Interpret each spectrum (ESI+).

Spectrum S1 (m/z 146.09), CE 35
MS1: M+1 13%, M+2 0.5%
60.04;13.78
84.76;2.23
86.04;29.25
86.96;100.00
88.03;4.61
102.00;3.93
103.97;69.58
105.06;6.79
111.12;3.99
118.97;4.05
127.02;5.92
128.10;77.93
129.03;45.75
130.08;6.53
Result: Ion formula probably C5H12N3O2+. This spectrum alone may not be enough to confirm it. Retention 10.2 min.

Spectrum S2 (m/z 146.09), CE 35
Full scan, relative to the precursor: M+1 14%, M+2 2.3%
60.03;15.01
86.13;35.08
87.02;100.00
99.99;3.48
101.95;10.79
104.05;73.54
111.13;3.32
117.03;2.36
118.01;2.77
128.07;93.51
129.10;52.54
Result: Ion formula probably C5H12N3O2+. This spectrum alone may not be enough to confirm it. Retention 10.1 min.

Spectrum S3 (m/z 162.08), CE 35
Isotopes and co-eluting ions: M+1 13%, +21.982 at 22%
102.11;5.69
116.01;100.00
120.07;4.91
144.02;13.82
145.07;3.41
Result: Ion formula probably C6H12NO4+. This spectrum alone may not be enough to confirm it. Retention 11.1 min.

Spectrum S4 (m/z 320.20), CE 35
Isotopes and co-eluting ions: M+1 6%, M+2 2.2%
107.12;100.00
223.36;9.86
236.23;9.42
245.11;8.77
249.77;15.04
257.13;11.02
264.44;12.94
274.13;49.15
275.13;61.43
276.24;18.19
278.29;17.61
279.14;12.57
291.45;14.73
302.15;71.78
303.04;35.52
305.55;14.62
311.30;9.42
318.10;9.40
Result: Ion formula probably C22H26NO+. This spectrum alone may not be enough to confirm it. Retention 9.9 min.

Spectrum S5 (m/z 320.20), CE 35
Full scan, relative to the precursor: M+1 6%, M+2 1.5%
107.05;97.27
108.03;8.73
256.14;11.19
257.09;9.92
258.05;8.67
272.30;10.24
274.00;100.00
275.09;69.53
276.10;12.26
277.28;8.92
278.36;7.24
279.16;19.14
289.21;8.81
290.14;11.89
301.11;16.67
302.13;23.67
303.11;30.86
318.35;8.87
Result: Ion formula probably C22H26NO+. This spectrum alone may not be enough to confirm it. Retention 10.7 min.

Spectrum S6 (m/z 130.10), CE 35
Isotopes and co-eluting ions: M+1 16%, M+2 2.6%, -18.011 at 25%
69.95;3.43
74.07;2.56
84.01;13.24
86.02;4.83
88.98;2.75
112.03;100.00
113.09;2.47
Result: Ion formula probably C5H12N3O+. This spectrum alone may not be enough to confirm it. Retention 10.1 min.

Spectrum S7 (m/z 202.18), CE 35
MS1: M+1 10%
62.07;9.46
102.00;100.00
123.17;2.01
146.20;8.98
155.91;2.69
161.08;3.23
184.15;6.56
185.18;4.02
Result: Ion formula probably C11H24NO2+. This spectrum alone may not be enough to confirm it. Retention 9.0 min.

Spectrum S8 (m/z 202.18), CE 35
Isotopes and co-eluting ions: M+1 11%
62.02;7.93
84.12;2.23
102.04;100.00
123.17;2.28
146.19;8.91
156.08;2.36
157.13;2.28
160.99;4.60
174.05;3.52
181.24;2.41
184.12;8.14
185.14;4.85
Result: Ion formula probably C11H24NO2+. This spectrum alone may not be enough to confirm it. Retention 9.1 min.

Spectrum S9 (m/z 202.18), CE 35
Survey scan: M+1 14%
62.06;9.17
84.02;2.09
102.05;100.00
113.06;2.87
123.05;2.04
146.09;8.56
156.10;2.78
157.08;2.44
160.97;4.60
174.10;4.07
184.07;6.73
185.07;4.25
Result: Ion formula probably C11H24NO2+. This spectrum alone may not be enough to confirm it. Retention 9.0 min.

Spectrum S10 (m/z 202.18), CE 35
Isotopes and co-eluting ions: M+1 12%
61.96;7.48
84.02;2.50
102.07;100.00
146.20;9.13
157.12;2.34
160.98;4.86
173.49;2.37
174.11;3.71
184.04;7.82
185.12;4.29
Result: Ion formula probably C11H24NO2+. This spectrum alone may not be enough to confirm it. Retention 9.1 min.

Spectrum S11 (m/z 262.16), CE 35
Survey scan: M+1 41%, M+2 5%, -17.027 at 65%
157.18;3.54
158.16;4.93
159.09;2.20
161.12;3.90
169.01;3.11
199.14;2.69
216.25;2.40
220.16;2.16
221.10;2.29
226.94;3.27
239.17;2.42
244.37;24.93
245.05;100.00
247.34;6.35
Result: Ion formula probably C19H20N+. This spectrum alone may not be enough to confirm it. Retention 9.2 min.

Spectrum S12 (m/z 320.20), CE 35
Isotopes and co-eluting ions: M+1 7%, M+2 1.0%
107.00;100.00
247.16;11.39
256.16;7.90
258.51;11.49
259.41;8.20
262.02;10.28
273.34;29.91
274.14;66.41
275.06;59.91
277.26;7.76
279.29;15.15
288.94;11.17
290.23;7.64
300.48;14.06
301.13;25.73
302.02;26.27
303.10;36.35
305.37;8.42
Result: Ion formula probably C22H26NO+. This spectrum alone may not be enough to confirm it. Retention 10.4 min.

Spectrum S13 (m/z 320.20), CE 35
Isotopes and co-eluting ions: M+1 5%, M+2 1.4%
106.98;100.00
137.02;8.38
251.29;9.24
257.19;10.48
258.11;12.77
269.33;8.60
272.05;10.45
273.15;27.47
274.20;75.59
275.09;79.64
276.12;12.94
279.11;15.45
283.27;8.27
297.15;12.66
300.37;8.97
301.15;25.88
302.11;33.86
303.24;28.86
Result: Ion formula probably C22H26NO+. This spectrum alone may not be enough to confirm it. Retention 10.6 min.

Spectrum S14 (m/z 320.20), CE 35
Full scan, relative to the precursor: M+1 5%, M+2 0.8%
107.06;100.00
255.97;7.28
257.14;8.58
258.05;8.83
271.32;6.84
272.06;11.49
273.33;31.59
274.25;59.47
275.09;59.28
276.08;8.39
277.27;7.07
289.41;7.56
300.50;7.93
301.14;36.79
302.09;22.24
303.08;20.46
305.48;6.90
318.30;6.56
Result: Ion formula probably C22H26NO+. This spectrum alone may not be enough to confirm it. Retention 10.7 min.

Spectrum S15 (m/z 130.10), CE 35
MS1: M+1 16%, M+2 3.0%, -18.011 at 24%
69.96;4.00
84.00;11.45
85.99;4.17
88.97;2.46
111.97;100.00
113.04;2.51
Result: Ion formula probably C5H12N3O+. This spectrum alone may not be enough to confirm it. Retention 10.0 min.

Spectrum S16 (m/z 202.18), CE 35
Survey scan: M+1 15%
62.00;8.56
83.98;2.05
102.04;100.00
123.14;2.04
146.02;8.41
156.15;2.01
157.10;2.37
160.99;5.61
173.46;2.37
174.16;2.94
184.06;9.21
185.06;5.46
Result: Ion formula probably C11H24NO2+. This spectrum alone may not be enough to confirm it. Retention 9.2 min.

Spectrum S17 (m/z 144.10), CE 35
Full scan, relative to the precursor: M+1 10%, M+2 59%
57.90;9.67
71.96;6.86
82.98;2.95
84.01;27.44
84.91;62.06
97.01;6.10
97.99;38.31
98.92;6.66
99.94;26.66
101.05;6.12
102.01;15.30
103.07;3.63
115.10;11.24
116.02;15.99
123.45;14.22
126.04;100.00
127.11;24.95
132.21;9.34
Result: Ion formula probably C7H14NO2+. This spectrum alone may not be enough to confirm it. Retention 8.9 min.

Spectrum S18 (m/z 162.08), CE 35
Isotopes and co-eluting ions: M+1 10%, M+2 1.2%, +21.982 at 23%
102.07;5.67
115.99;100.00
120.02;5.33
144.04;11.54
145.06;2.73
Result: Ion formula probably C6H12NO4+. This spectrum alone may not be enough to confirm it. Retention 11.1 min.

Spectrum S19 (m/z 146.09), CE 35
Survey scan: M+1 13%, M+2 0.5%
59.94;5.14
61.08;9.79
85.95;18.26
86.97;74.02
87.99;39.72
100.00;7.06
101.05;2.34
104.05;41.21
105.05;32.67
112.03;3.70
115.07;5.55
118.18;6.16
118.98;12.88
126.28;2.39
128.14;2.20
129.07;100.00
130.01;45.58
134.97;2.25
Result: Ion formula probably C5H12N3O2+. This spectrum alone may not be enough to confirm it. Retention 10.2 min.

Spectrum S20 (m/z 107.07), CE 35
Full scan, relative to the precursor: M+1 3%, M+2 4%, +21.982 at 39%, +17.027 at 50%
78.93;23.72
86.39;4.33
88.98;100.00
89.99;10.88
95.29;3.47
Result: Ion formula probably C4H11O3+. This spectrum alone may not be enough to confirm it. Retention 11.0 min.

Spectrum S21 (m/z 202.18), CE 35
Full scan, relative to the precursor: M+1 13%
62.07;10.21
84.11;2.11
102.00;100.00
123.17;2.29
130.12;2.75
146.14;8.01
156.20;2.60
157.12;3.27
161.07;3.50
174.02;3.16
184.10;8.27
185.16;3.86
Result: Ion formula probably C11H24NO2+. This spectrum alone may not be enough to confirm it. Retention 9.1 min.

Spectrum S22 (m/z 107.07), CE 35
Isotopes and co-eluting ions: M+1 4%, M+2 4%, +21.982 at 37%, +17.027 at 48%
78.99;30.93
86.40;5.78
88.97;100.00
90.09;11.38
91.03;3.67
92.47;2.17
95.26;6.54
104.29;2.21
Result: Ion formula probably C4H11O3+. This spectrum alone may not be enough to confirm it. Retention 11.1 min.

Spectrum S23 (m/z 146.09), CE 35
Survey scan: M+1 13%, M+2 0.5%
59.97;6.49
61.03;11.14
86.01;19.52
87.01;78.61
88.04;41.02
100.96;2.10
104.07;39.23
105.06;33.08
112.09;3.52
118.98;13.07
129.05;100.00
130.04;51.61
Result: Ion formula probably C5H12N3O2+. This spectrum alone may not be enough to confirm it. Retention 10.2 min.

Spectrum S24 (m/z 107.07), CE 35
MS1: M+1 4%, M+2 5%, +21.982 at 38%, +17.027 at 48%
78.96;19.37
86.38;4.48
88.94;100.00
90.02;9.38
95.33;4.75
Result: Ion formula probably C4H11O3+. This spectrum alone may not be enough to confirm it. Retention 11.0 min.

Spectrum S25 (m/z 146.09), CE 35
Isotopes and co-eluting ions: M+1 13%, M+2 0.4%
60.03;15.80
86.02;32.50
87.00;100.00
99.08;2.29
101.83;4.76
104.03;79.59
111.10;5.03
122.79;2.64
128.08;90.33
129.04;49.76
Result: Ion formula probably C5H12N3O2+. This spectrum alone may not be enough to confirm it. Retention 10.2 min.

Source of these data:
Listed for the study as a whole: Medicago truncatula, blank sample
Acquired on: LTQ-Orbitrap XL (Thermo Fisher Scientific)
Run details: treatment: 13C-labeled; tissue: shoot; organism: Medicago truncatula; cultivar: Jemalong A17
Data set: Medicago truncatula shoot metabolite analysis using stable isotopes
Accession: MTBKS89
